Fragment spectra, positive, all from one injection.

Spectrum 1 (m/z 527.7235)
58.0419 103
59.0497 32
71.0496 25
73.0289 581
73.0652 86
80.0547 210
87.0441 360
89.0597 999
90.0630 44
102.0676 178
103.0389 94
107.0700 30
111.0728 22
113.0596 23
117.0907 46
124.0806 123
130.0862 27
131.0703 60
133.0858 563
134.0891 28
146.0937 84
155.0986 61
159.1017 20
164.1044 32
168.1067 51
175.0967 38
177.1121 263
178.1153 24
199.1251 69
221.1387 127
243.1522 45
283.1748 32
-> Fragments with one fitting formula: 131.0703 C6H11O3+, 103.0389 C4H7O3+, 89.0597 C4H9O2+, 87.0441 C4H7O2+, 73.0652 C4H9O+, 73.0289 C3H5O2+. Often a marker: 89.0597 (polyethylene glycol unit); isomers are possible. No formula scored well. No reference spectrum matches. The spectrum may be mixed. Eluted at 657 s. Collision energy 30.

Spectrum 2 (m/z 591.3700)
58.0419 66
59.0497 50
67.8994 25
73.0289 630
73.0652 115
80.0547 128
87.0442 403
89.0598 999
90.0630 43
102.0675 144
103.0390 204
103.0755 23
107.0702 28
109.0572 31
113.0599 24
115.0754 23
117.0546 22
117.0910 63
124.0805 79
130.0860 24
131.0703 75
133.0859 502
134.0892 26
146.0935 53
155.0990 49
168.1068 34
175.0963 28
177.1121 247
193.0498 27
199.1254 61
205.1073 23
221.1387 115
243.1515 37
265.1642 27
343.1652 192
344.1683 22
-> Fragments with one fitting formula: 131.0703 C6H11O3+, 117.0910 C6H13O2+, 103.0390 C4H7O3+, 89.0598 C4H9O2+, 87.0442 C4H7O2+, 73.0652 C4H9O+, 73.0289 C3H5O2+, 59.0497 C3H7O+. Often a marker: 89.0598 (polyethylene glycol unit); isomers are possible. No formula scored well. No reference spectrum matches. The spectrum may be mixed. Eluted at 672 s. Collision energy 30.

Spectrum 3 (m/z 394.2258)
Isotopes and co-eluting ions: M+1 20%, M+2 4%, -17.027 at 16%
55.0549 77 C4H7+
67.0548 323 C5H7+
69.0092 65
69.0704 101 C5H9+
79.0545 108 C6H7+
81.0701 320 C6H9+
83.0858 85 C6H11+
89.0599 57 C4H9O2+
91.0543 52 C7H7+
93.0699 232 C7H9+
95.0855 293 C7H11+
97.1012 59 C7H13+
101.0594 112 C5H9O2+
105.0700 58 C8H9+
107.0853 110 C8H11+
109.1012 225 C8H13+
110.0362 53
119.0854 59 C9H11+
121.1009 133 C9H13+
123.1167 84 C9H15+
133.1013 79
135.1169 89 C10H15+
137.1325 51 C10H17+
139.1119 49 C9H15O+
147.1172 65 C11H15+
149.1326 107 C11H17+
155.1066 56 C9H15O2+
161.1328 53 C12H17+
165.1280 48 C11H17O+
173.1172 153 C9H17O3+
277.2161 496
279.2322 367
295.2262 101 C18H31O3+ (H5NO3S lost)
359.1887 999 C18H31O5S+ (H2O + NH3 lost)
360.1927 70
377.1993 50 C18H33O6S+ (NH3 lost)
-> Ion C18H36NO6S+, likely [M+NH4]+ of C18H32O6S; structure open. Eluted at 686 s. Collision energy 30.

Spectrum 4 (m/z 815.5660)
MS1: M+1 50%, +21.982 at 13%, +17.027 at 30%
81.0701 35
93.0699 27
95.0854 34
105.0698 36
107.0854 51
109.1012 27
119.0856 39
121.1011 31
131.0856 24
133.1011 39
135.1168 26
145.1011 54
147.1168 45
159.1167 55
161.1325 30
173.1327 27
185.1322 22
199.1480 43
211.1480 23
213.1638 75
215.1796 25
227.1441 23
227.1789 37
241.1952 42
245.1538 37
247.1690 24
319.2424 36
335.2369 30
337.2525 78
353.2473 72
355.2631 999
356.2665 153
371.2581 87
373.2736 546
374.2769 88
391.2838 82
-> Fragments with one fitting formula: 159.1167 C12H15+, 145.1011 C11H13+, 107.0854 C8H11+. No formula scored well. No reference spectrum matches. Eluted at 668 s. Collision energy 30.

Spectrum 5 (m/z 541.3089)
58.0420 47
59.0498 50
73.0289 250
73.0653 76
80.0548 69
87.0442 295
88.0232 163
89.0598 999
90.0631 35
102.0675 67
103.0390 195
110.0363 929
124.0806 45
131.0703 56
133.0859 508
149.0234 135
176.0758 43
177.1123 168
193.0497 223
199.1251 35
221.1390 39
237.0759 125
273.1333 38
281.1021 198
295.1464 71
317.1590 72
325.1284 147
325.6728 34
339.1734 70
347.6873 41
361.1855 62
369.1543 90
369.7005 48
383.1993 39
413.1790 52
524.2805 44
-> Fragments with one fitting formula: 131.0703 C6H11O3+, 103.0390 C4H7O3+, 89.0598 C4H9O2+, 87.0442 C4H7O2+, 73.0653 C4H9O+, 73.0289 C3H5O2+, 59.0498 C3H7O+. Often a marker: 89.0598 (polyethylene glycol unit); isomers are possible. No formula scored well. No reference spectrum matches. The spectrum may be mixed. Eluted at 642 s. Collision energy 30.

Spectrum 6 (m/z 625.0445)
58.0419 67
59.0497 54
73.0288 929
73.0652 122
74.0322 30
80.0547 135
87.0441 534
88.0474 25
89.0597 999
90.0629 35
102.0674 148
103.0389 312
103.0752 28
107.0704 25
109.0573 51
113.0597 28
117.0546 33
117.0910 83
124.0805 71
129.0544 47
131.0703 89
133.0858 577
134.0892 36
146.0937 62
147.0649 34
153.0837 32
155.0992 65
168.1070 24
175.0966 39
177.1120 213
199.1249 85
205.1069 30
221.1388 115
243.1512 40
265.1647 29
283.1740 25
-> Fragments with one fitting formula: 131.0703 C6H11O3+, 117.0910 C6H13O2+, 103.0389 C4H7O3+, 89.0597 C4H9O2+, 87.0441 C4H7O2+, 73.0652 C4H9O+, 73.0288 C3H5O2+, 59.0497 C3H7O+. Often a marker: 89.0597 (polyethylene glycol unit); isomers are possible. No formula scored well. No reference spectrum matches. The spectrum may be mixed. Eluted at 652 s. Collision energy 30.

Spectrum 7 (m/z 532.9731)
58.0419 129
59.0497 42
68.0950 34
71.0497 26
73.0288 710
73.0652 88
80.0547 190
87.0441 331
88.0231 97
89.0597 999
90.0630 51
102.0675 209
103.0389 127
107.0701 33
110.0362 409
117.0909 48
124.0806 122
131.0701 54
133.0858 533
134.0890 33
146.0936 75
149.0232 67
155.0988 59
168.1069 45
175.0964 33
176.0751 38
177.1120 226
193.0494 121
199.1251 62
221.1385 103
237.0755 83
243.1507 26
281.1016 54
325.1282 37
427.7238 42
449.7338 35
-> Fragments with one fitting formula: 131.0701 C6H11O3+, 103.0389 C4H7O3+, 89.0597 C4H9O2+, 87.0441 C4H7O2+, 73.0652 C4H9O+, 73.0288 C3H5O2+. Often a marker: 89.0597 (polyethylene glycol unit); isomers are possible. No formula scored well. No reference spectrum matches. The spectrum may be mixed. Eluted at 681 s. Collision energy 30.

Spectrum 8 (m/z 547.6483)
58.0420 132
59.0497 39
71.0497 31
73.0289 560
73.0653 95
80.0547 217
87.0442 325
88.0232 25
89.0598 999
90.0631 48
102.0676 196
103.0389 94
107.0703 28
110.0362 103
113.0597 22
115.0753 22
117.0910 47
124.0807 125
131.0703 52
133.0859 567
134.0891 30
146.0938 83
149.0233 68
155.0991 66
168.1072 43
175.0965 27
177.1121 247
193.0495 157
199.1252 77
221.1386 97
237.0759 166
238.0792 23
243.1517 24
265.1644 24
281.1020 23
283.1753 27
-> Fragments with one fitting formula: 131.0703 C6H11O3+, 103.0389 C4H7O3+, 89.0598 C4H9O2+, 87.0442 C4H7O2+, 73.0653 C4H9O+, 73.0289 C3H5O2+. Often a marker: 89.0598 (polyethylene glycol unit); isomers are possible. No formula scored well. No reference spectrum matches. The spectrum may be mixed. Eluted at 675 s. Collision energy 30.

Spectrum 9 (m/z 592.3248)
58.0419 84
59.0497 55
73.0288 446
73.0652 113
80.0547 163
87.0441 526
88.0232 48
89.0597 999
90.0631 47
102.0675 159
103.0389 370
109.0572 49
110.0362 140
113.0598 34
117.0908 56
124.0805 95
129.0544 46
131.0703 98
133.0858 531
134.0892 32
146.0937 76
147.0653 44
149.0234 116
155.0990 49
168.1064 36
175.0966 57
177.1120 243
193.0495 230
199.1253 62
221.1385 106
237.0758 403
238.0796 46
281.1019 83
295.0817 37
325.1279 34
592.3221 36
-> Ranked ion formulas (unconfirmed): C28H51NO10P+ (score 0.73, explains 92%); C33H47NNaO7+ (score 0.15, explains 90%). If C28H51NO10P+: peaks explained: 281.1019 C14H17O6+, 237.0758 C12H13O5+, 221.1385 C10H21O5+, 193.0495 C10H9O4+, 177.1120 C8H17O4+, 175.0966 C8H15O4+, 149.0234 C8H5O3+, 147.0653 C6H11O4+, 131.0703 C6H11O3+, 129.0544 C6H9O3+, 117.0908 C6H13O2+, 103.0389 C4H7O3+, 89.0597 C4H9O2+, 87.0441 C4H7O2+, 73.0652 C4H9O+, 73.0288 C3H5O2+, 59.0497 C3H7O+. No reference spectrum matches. The spectrum may be mixed. Eluted at 646 s. Collision energy 30.

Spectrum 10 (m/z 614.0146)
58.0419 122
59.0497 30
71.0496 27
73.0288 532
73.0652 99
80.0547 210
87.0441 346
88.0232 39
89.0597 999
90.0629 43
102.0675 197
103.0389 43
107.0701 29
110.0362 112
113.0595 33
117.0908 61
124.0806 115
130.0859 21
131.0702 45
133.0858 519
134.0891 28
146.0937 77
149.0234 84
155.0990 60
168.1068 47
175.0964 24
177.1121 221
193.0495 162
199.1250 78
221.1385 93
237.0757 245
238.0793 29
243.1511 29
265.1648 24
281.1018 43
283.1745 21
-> Fragments with one fitting formula: 117.0908 C6H13O2+, 89.0597 C4H9O2+, 87.0441 C4H7O2+, 73.0652 C4H9O+, 73.0288 C3H5O2+. Often a marker: 89.0597 (polyethylene glycol unit); isomers are possible. Ranked ion formulas (unconfirmed): C15H22NO21P2+ (score 0.40, explains 91%). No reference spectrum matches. The spectrum may be mixed. Eluted at 680 s. Collision energy 30.

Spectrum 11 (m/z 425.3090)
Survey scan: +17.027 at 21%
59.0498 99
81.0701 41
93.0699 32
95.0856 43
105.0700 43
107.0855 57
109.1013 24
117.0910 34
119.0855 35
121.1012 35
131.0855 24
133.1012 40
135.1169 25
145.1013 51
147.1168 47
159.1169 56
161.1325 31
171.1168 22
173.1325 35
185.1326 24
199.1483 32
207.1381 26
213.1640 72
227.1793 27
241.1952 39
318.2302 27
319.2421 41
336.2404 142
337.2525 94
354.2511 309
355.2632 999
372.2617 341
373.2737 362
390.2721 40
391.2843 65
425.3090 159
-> Best ion formula, uncertain: C21H45O8+. A better scan would help confirm this. Some main peaks are unassigned, so the spectrum may be mixed. Eluted at 668 s. Collision energy 30.

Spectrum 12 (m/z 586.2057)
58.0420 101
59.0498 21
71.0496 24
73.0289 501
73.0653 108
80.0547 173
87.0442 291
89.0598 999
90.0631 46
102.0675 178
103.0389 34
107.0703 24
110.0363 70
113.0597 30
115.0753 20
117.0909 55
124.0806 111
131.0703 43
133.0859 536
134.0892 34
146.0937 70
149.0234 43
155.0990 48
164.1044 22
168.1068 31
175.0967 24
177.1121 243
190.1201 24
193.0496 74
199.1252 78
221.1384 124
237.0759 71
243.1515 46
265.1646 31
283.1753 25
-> Fragments with one fitting formula: 117.0909 C6H13O2+, 89.0598 C4H9O2+, 87.0442 C4H7O2+, 73.0653 C4H9O+, 73.0289 C3H5O2+. Often a marker: 89.0598 (polyethylene glycol unit); isomers are possible. No formula scored well. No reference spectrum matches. The spectrum may be mixed. Eluted at 677 s. Collision energy 30.

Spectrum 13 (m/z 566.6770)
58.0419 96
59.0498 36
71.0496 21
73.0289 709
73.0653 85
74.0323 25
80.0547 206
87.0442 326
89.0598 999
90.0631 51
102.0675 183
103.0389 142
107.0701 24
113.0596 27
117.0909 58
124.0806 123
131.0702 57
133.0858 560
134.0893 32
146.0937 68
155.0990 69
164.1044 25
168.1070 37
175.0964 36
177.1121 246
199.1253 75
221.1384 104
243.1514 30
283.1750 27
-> Fragments with one fitting formula: 131.0702 C6H11O3+, 117.0909 C6H13O2+, 103.0389 C4H7O3+, 89.0598 C4H9O2+, 87.0442 C4H7O2+, 73.0653 C4H9O+, 73.0289 C3H5O2+. Often a marker: 89.0598 (polyethylene glycol unit); isomers are possible. No formula scored well. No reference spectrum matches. The spectrum may be mixed. Eluted at 639 s. Collision energy 30.

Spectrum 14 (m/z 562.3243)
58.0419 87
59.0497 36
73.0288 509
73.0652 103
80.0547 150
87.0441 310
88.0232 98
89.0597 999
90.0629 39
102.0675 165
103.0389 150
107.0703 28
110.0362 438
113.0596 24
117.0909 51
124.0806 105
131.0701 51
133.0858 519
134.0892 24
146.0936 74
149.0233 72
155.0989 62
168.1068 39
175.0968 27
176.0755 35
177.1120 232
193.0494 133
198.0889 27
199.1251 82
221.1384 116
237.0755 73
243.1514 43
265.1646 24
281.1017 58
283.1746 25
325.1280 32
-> Fragments with one fitting formula: 131.0701 C6H11O3+, 117.0909 C6H13O2+, 103.0389 C4H7O3+, 89.0597 C4H9O2+, 87.0441 C4H7O2+, 73.0652 C4H9O+, 73.0288 C3H5O2+. Often a marker: 89.0597 (polyethylene glycol unit); isomers are possible. No formula scored well. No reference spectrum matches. The spectrum may be mixed. Eluted at 682 s. Collision energy 30.

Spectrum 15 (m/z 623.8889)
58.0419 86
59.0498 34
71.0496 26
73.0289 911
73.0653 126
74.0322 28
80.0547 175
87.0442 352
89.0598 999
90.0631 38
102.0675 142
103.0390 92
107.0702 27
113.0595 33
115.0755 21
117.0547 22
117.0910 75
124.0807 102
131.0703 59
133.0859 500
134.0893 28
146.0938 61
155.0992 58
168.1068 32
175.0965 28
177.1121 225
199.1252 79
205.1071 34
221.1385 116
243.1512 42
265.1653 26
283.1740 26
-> Fragments with one fitting formula: 131.0703 C6H11O3+, 117.0910 C6H13O2+, 103.0390 C4H7O3+, 89.0598 C4H9O2+, 87.0442 C4H7O2+, 73.0653 C4H9O+, 73.0289 C3H5O2+. Often a marker: 89.0598 (polyethylene glycol unit); isomers are possible. No formula scored well. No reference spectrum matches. The spectrum may be mixed. Eluted at 674 s. Collision energy 30.

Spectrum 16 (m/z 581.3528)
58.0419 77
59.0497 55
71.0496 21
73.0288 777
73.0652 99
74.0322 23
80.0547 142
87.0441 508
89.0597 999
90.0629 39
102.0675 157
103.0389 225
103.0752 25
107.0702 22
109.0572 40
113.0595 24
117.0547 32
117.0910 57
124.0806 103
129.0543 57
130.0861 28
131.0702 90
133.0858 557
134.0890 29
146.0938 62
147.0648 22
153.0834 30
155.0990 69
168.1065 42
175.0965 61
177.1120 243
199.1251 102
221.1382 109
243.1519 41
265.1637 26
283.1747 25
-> Ranked ion formulas (unconfirmed): C28H53O12+ (score 0.75, explains 85%). Top candidate: [M+H]+ of C28H52O12. If C28H53O12+: fragments: 221.1382 C10H21O5+, 177.1120 C8H17O4+, 175.0965 C8H15O4+, 131.0702 C6H11O3+, 129.0543 C6H9O3+, 117.0910 C6H13O2+, 103.0389 C4H7O3+, 89.0597 C4H9O2+, 87.0441 C4H7O2+, 73.0652 C4H9O+, 73.0288 C3H5O2+, 59.0497 C3H7O+. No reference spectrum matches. The spectrum may be mixed. Eluted at 643 s. Collision energy 30.

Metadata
Mass spectrometer: Thermo Scientific Q Exactive Plus
Accession: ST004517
